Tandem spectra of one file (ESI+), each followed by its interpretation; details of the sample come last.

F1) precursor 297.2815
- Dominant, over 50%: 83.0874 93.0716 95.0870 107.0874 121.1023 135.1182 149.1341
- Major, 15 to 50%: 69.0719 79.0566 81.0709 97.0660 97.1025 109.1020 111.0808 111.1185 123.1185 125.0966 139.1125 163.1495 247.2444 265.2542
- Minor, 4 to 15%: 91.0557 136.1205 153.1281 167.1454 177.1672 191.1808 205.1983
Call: C19H37O2+; most likely C19H36O2 as [M+H]+. No structure assigned. Class: Fatty Acyls. RT = 489 s.
Peak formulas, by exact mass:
- 81.0709 C6H9+
- 97.0660 C6H9O+
- 97.1025 C7H13+
- 109.1020 C8H13+
- 111.0808 C7H11O+
- 121.1023 C9H13+
- 125.0966 C8H13O+
- 135.1182 C10H15+
- 139.1125 C9H15O+
- 153.1281 C10H17O+
- 163.1495 C12H19+
- 247.2444 C18H31+ loss of CH6O2
- 265.2542 C18H33O+ loss of CH4O

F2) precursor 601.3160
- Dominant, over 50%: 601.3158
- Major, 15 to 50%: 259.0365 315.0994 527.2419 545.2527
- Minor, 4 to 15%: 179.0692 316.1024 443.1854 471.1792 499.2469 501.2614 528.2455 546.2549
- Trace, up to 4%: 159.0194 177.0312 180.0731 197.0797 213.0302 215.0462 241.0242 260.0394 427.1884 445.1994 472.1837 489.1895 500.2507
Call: Tentative composition C28H51NaO10P+. A better scan would help confirm this. RT = 493 s.
Peak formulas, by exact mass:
- 179.0692 C8H12NaO3+
- 471.1792 C20H33NaO9P+
- 527.2419 C24H41NaO9P+ loss of C4H10O
- 545.2527 C24H43NaO10P+ loss of C4H8
- 601.3158 C28H51NaO10P+ (precursor)

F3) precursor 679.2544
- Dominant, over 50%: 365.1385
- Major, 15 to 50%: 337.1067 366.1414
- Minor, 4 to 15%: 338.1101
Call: Candidate ion formulas, none certain: C40H39O10+, score 0.34. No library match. RT = 499 s

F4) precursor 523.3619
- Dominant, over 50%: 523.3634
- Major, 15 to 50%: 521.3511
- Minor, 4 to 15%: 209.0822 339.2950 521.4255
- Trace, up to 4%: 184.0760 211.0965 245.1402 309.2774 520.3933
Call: Tentative composition C28H52NaO7+. A better scan would help confirm this. RT = 519 s

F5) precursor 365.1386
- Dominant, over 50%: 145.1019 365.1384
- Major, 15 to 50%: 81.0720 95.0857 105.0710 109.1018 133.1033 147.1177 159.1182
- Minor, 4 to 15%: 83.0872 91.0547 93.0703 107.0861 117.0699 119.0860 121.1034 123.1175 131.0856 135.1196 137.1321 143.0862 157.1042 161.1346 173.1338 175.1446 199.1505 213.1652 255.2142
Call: Tentative composition C22H21O5+. RT = 526 s.
Peak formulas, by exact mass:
- 91.0547 C7H7+
- 93.0703 C7H9+
- 95.0857 C7H11+
- 105.0710 C8H9+
- 107.0861 C8H11+
- 109.1018 C8H13+
- 117.0699 C9H9+
- 119.0860 C9H11+
- 131.0856 C10H11+
- 143.0862 C11H11+
- 145.1019 C11H13+
- 147.1177 C11H15+
- 159.1182 C12H15+
- 365.1384 C22H21O5+ (precursor)

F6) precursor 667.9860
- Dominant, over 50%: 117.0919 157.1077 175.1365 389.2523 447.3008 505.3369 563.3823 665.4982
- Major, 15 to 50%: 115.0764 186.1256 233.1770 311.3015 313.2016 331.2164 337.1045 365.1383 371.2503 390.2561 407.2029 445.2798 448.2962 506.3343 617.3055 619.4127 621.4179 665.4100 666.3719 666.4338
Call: Small ions: 117.0919 C6H13O2+, 115.0764 C6H11O2+. Formula: undetermined. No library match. RT = 531 s

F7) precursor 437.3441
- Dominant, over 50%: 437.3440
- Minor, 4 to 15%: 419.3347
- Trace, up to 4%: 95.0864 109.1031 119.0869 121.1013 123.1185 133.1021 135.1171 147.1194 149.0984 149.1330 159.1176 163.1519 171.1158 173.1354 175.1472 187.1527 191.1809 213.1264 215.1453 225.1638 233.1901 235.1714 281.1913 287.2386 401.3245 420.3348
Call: Tentative composition C30H45O2+. RT = 534 s.
Peak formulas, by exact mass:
- 95.0864 C7H11+
- 119.0869 C9H11+
- 121.1013 C9H13+
- 133.1021 C10H13+
- 135.1171 C10H15+
- 149.1330 C11H17+
- 159.1176 C12H15+
- 191.1809 C14H23+
- 225.1638 C17H21+
- 233.1901 C16H25O+
- 235.1714 C15H23O2+
- 281.1913 C20H25O+
- 287.2386 C20H31O+
- 419.3347 C30H43O+ loss of H2O
- 437.3440 C30H45O2+ (precursor)

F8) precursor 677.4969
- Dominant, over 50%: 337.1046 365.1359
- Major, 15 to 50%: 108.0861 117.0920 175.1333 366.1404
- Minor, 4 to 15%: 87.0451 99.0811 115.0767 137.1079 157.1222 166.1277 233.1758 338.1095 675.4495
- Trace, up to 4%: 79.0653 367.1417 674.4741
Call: Small ions: 137.1079 C8H13N2+, 117.0920 C6H13O2+, 115.0767 C6H11O2+, 99.0811 C6H11O+, 87.0451 C4H7O2+. Candidate ion formulas, none certain: C38H70NaO8+, score 0.16. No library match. RT = 542 s

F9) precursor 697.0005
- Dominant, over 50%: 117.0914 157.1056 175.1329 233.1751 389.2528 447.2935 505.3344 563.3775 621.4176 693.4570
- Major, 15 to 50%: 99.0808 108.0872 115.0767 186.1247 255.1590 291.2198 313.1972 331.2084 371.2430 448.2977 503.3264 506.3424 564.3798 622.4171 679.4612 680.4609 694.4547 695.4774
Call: Small ions: 115.0767 C6H11O2+. Formula: undetermined. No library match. RT = 543 s

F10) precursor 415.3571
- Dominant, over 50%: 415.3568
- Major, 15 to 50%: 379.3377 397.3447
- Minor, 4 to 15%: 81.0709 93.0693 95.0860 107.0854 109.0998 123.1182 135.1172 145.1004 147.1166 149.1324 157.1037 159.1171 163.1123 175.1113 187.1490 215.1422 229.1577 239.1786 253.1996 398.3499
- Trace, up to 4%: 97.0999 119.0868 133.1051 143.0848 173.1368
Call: C28H47O2+; most likely C28H46O2 as [M+H]+. No structure assigned. Class: Steroids and steroid derivatives. RT = 549 s.
Structure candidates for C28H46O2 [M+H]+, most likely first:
- CC(C)C(C)CCC(C)C1CCC2C3C(C=O)=C4CC(O)CCC4(C)C3CCC12C (0.17)
- 7-Ketocampesterol, CC(C)C(C)CCC(C)C1CCC2C3C(=O)C=C4CC(O)CCC4(C)C3CCC12C (0.12)
- CCC(CCCC1CCC2C3C(=O)C=C4CC(O)CCC4(C)C3CCC12C)C(C)C (0.03)
- other (0.68)
Peak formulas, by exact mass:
- 81.0709 C6H9+
- 93.0693 C7H9+
- 95.0860 C7H11+
- 107.0854 C8H11+
- 119.0868 C9H11+
- 123.1182 C9H15+
- 135.1172 C10H15+
- 147.1166 C11H15+
- 149.1324 C11H17+
- 159.1171 C12H15+
- 163.1123 C11H15O+
- 175.1113 C12H15O+
- 187.1490 C14H19+
- 379.3377 C28H43+ loss of 2 H2O
- 415.3568 C28H47O2+ (precursor)

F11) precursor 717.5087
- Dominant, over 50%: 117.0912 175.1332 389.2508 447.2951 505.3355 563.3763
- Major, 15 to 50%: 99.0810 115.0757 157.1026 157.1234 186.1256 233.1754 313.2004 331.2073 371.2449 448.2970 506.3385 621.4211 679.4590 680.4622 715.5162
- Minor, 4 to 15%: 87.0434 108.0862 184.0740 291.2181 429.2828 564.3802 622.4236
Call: Small ions: 157.1234 C9H17O2+, 157.1026 C12H13+, 99.0810 C6H11O+, 87.0434 C4H7O2+. Formula: undetermined. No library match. RT = 553 s

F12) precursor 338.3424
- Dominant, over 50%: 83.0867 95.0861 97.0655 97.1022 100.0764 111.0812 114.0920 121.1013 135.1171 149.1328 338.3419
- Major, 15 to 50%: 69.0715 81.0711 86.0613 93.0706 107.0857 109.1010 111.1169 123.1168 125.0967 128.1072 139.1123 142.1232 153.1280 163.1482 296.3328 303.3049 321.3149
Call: C22H44NO+; most likely C22H43NO as [M+H]+. No structure assigned. Class: Fatty Acyls. RT = 554 s.
Peak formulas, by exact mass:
- 81.0711 C6H9+
- 83.0867 C6H11+
- 86.0613 C4H8NO+
- 93.0706 C7H9+
- 95.0861 C7H11+
- 97.0655 C6H9O+
- 97.1022 C7H13+
- 100.0764 C5H10NO+
- 107.0857 C8H11+
- 109.1010 C8H13+
- 111.0812 C7H11O+
- 111.1169 C8H15+
- 114.0920 C6H12NO+
- 121.1013 C9H13+
- 123.1168 C9H15+
- 125.0967 C8H13O+
- 128.1072 C7H14NO+
- 135.1171 C10H15+
- 139.1123 C9H15O+
- 142.1232 C8H16NO+
- 149.1328 C11H17+
- 153.1280 C10H17O+
- 163.1482 C12H19+
- 296.3328 C20H42N+ loss of C2H2O
- 303.3049 C22H39+ loss of H2O + NH3
- 321.3149 C22H41O+ loss of NH3
- 338.3419 C22H44NO+ (precursor)

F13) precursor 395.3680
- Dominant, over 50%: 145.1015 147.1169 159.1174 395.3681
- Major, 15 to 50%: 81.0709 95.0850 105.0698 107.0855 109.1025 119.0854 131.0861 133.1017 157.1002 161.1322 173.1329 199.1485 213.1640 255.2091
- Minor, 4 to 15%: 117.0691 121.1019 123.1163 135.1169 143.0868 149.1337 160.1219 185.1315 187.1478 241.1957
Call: Tentative composition C29H47+. Class: Steroids and steroid derivatives. RT = 554 s.
Structure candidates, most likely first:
- Ikshusterol, CCC(CCC(C)C1CCC2C3C(O)C=C4CC(O)CCC4(C)C3CCC12C)C(C)C as [M+H-2H2O]+ (0.19)
- Stigmast-4-ene-3,6-diol, CCC(CCC(C)C1CCC2C3CC(O)C4=CC(O)CCC4(C)C3CCC12C)C(C)C as [M+H-2H2O]+ (0.04)
- CCC(CCC(C)C1CCC2C3C=CC4=CC=CCC4(C)C3CCC12C)C(C)C as [M+H]+ (0.04)
- other (0.73)
Peak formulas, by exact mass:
- 81.0709 C6H9+
- 95.0850 C7H11+
- 105.0698 C8H9+
- 107.0855 C8H11+
- 109.1025 C8H13+
- 119.0854 C9H11+
- 121.1019 C9H13+
- 131.0861 C10H11+
- 133.1017 C10H13+
- 135.1169 C10H15+
- 143.0868 C11H11+
- 145.1015 C11H13+
- 147.1169 C11H15+
- 149.1337 C11H17+
- 159.1174 C12H15+
- 161.1322 C12H17+
- 173.1329 C13H17+
- 187.1478 C14H19+
- 199.1485 C15H19+
- 213.1640 C16H21+
- 241.1957 C18H25+
- 395.3681 C29H47+ (precursor)

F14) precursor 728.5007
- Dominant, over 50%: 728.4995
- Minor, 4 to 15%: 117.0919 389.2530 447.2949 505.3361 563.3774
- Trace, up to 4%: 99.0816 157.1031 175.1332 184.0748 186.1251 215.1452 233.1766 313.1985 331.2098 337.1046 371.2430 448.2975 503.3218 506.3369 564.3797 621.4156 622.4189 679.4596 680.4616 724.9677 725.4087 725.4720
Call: Small ions: 117.0919 C6H13O2+, 99.0816 C6H11O+. Formula: undetermined. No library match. RT = 554 s

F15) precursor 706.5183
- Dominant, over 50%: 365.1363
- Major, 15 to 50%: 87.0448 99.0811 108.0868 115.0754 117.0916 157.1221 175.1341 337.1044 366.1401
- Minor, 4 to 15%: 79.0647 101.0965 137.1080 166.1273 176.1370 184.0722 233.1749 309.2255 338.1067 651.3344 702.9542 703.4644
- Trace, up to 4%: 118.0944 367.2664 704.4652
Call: Small ions: 137.1080 C8H13N2+, 117.0916 C6H13O2+, 99.0811 C6H11O+, 87.0448 C4H7O2+. Formula: undetermined. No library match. RT = 555 s

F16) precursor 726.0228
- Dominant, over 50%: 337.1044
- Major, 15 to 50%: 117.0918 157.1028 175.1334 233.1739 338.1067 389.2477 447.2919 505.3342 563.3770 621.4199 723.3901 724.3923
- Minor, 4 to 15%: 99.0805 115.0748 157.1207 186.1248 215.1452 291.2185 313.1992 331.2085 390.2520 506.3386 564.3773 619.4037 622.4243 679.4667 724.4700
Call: Small ions: 117.0918 C6H13O2+. Formula: undetermined. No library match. RT = 556 s

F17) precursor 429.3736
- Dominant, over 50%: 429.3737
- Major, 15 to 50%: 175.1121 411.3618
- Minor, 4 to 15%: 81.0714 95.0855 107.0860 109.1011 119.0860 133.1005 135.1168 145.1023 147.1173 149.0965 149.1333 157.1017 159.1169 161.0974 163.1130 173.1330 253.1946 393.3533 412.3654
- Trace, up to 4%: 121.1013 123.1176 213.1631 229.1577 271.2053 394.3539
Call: Tentatively CCC(CCC(C)C1CCC2C3C(=O)C=C4CC(O)CCC4(C)C3CCC12C)C(C)C or a related isomer (C29H48O2, [M+H]+). Class: Steroids and steroid derivatives. RT = 564 s.
Structure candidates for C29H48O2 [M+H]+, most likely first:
- CCC(CCC(C)C1CCC2C3C(=O)C=C4CC(O)CCC4(C)C3CCC12C)C(C)C (0.35)
- CCC(CCC(C)C1CCC2C3C(C=O)=C4CC(O)CCC4(C)C3CCC12C)C(C)C (0.07)
- Stigmastane-3,6-dione, CCC(CCC(C)C1CCC2C3CC(=O)C4CC(=O)CCC4(C)C3CCC12C)C(C)C (0.05)
- other (0.53)
Peak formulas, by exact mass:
- 95.0855 C7H11+
- 107.0860 C8H11+
- 109.1011 C8H13+
- 119.0860 C9H11+
- 121.1013 C9H13+
- 123.1176 C9H15+
- 135.1168 C10H15+
- 145.1023 C11H13+
- 147.1173 C11H15+
- 149.0965 C10H13O+
- 149.1333 C11H17+
- 157.1017 C12H13+
- 159.1169 C12H15+
- 161.0974 C11H13O+
- 163.1130 C11H15O+
- 173.1330 C13H17+
- 175.1121 C12H15O+
- 271.2053 C19H27O+
- 393.3533 C29H45+ loss of 2 H2O
- 411.3618 C29H47O+ loss of H2O
- 429.3737 C29H49O2+ (precursor)

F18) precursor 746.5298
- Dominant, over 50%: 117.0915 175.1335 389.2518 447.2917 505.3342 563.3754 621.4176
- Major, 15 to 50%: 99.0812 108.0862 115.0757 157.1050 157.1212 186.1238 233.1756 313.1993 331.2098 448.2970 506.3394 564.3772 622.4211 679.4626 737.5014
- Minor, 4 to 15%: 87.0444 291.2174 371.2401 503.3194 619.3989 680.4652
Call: Small ions: 99.0812 C6H11O+, 87.0444 C4H7O2+. Formula: undetermined. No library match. RT = 567 s

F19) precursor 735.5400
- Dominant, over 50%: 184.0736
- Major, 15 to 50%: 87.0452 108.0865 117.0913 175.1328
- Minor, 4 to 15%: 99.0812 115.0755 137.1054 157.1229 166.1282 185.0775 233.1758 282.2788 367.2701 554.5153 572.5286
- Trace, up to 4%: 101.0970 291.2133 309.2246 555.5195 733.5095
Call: Small ions: 99.0812 C6H11O+, 87.0452 C4H7O2+. Formula: undetermined. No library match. RT = 567 s

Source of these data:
Sample origin: Homo sapiens
Acquired on: maXis
Preparation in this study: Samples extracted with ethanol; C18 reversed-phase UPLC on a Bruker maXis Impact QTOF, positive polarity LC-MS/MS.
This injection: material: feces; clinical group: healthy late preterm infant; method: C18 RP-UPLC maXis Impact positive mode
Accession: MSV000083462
